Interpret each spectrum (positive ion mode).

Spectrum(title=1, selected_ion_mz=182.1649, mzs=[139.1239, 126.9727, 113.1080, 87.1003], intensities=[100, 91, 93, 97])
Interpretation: Tentative composition C10H20N3+. This scan alone may not settle the call. Retention 14.6 min. Collision energy 50.

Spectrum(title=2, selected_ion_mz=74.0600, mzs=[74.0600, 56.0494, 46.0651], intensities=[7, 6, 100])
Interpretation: [M+H]+ of C3H7NO; best candidate, uncertain: Dimethylformamide, CN(C)C=O. (p = 0.53) The spectrum may be mixed. Retention 14.7 min. Collision energy 50.
Structure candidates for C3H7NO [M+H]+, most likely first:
Dimethylformamide, CN(C)C=O 0.53
N-Methylacetamide, CNC(C)=O 0.13
Aminoacetone, CC(=O)CN 0.04
Propanamide, CCC(N)=O 0.03
something else 0.27
Peak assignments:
46.0651 C2H8N+
56.0494 C3H6N+
74.0600 C3H8NO+ precursor

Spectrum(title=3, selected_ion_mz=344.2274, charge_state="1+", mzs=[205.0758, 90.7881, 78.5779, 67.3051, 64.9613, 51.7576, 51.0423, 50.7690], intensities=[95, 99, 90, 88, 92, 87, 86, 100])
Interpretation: Tentative composition C14H34NO8+. This scan alone may not settle the call. Some main peaks are unassigned, so the spectrum may be mixed. Retention 14.6 min. Collision energy 50.

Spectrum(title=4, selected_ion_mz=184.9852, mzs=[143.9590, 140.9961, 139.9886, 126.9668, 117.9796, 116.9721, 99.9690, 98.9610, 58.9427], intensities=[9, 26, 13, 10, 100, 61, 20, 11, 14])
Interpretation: Reads as inorganic or metal-containing ion. (p = 0.80). Retention 14.6 min. Collision energy 50.

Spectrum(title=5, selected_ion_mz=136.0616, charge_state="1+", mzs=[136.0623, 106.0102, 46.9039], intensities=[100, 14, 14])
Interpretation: Composition C5H6N5+; not identified further. This scan alone may not settle the call. Retention 14.6 min. Collision energy 50.

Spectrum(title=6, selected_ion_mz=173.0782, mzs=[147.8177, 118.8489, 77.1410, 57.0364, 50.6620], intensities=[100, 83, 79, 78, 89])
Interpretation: Composition C6H14NaO4+; not identified further. This ion alone may not settle the call. Some main peaks are unassigned, so the spectrum may be mixed. The spectrum may be mixed. Retention 14.6 min. Collision energy 50.

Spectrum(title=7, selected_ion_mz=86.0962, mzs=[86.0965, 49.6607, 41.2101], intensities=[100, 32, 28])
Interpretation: Composition C5H12N+; not identified further. This scan alone may not settle the call. Retention 14.6 min. Collision energy 50.

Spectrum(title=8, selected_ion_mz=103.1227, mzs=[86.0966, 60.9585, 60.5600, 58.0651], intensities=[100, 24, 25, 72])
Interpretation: Ion C5H15N2+, likely [M+H]+ of C5H14N2; structure open. Class: Organonitrogen compounds. (p = 0.80). Retention 14.6 min. Collision energy 50.
Structure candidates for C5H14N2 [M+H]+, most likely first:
Dimethylaminopropylamine, CN(C)CCCN 0.25
N-Isopropylethylenediamine, CC(C)NCCN 0.09
2-N'-ethylpropane-2,2-diamine, CCNC(C)(C)N 0.07
Cadaverine, NCCCCCN 0.03
something else 0.56
Peak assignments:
58.0651 C3H8N+
86.0966 C5H12N+

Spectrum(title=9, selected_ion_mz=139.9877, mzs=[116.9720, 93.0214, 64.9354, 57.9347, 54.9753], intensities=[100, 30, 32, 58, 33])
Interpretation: Reads as inorganic or metal-containing ion. (p = 0.65). Retention 14.6 min. Collision energy 50.

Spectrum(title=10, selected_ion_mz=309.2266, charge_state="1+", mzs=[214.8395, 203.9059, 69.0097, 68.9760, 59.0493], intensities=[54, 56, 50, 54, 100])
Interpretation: Tentative composition C15H33O6+. This scan alone may not settle the call. Some main peaks are unassigned, so the spectrum may be mixed. Retention 14.6 min. Collision energy 50.

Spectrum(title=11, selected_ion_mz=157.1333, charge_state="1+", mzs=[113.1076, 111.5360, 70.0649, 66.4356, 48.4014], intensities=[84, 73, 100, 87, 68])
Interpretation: Ion C8H17N2O+, likely [M+H]+ of C8H16N2O; structure open. Some main peaks are unassigned, so the spectrum may be mixed. Retention 14.6 min. Collision energy 50.

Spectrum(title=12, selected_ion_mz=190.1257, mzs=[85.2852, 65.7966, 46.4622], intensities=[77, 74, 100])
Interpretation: Tentative composition C9H20NOS+. This scan alone may not settle the call. Some main peaks are unassigned, so the spectrum may be mixed. Retention 14.6 min. Collision energy 50.

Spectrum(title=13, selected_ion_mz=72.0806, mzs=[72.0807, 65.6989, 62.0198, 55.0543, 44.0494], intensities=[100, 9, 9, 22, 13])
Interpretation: Ion C4H10N+, likely [M+H]+ of C4H9N; structure open. (p = 0.78). Retention 14.6 min. Collision energy 50.
Structure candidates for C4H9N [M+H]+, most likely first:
Pyrrolidine, C1CCNC1 0.13
something else 0.87
Peak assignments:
44.0494 C2H6N+
55.0543 C4H7+
72.0807 C4H10N+ precursor

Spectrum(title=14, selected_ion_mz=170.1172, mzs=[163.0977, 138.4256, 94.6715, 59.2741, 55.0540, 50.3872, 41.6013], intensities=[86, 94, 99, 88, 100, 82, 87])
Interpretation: Composition C9H16NO2+; not identified further. Some main peaks are unassigned, so the spectrum may be mixed. Retention 14.7 min. Collision energy 50.

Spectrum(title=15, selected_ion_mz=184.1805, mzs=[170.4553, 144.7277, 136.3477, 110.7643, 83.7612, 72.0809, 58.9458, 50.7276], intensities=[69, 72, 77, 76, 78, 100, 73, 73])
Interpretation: Composition C10H22N3+; not identified further. This scan alone may not settle the call. Some main peaks are unassigned, so the spectrum may be mixed. Retention 14.6 min. Collision energy 50.

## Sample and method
Instrument: Thermo Orbitrap Exploris 240
Run type: blank
Title: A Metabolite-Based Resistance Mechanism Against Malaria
